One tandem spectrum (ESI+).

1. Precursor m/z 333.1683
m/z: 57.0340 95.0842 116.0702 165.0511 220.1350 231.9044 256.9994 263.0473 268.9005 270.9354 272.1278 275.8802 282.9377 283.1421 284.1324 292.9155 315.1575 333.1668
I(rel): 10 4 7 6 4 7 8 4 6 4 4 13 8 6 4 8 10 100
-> Losses from the precursor: H2O to 315.1575. It comes off at 795 s.

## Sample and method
Source: Mus musculus
Mass spectrometer: 6545 Q-TOF LC/MS
Health: ARDS (acute respiratory distress syndrome)
Material: bronchoalveolar lavage fluid
Extract: chloroform-methanol-water (1:3:1)
Latitude and longitude as deposited: 40.00 N, 83.02 W
Treatment: sham
Dataset: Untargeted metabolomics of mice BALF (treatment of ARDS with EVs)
